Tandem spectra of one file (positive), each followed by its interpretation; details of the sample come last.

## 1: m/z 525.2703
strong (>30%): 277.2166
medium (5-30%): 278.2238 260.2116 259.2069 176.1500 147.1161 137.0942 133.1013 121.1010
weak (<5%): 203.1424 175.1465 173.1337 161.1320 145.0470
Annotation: Ion formula probably C27H41O10+. A better scan would help confirm this. Estimated probability 0.72. tR 4.7 min.

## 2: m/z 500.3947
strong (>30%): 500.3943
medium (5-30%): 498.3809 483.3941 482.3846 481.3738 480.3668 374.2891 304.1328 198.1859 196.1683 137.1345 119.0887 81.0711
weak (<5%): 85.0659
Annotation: Mass differences fit H2O to 482.3846. Fragments: 482.3846 C28H52NO5+, 374.2891 C20H40NO5+, 198.1859 C12H24NO+. Ion formula probably C28H54NO6+. tR 4.5 min.

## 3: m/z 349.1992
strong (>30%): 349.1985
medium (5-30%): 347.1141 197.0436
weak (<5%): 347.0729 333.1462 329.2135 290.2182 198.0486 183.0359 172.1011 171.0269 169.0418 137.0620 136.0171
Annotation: Unassigned. tR 4.6 min.

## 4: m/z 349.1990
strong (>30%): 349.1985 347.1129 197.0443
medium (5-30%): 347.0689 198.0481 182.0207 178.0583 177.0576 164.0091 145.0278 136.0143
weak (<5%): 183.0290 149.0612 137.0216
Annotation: Ion formula probably C18H30NaO5+. The call may need more than this one scan. tR 4.6 min.

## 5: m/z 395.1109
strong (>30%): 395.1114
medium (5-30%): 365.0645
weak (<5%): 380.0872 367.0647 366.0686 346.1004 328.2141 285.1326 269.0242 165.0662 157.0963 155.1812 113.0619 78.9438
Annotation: Likely formula C20H20O7 ([M+Na]+, ion C20H20NaO7+). A better scan would help confirm this. Estimated probability 0.84. tR 4.5 min.

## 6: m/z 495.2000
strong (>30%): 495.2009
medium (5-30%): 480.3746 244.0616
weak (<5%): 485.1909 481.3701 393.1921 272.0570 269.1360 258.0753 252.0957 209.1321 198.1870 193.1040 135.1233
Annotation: Ion formula probably C26H32NaO8+. A better scan would help confirm this. tR 4.6 min.

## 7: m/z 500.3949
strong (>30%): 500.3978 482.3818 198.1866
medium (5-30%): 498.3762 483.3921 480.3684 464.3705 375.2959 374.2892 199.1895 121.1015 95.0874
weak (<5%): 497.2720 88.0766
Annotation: Ion formula probably C28H54NO6+. tR 4.6 min.

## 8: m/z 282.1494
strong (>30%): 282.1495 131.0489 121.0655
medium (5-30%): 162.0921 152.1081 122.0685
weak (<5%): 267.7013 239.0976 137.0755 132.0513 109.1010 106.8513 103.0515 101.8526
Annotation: Likely formula C18H19NO2 ([M+H]+, ion C18H20NO2+). A better scan would help confirm this. Estimated probability 0.77. tR 4.5 min.

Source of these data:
Sample origin: Citrus sinensis
Mass spectrometer: maXis 4G
Preparation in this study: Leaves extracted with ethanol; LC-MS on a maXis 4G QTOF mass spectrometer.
Method: maXis 4G LC-MS
Extract: ethanol
Material: leaf
Study: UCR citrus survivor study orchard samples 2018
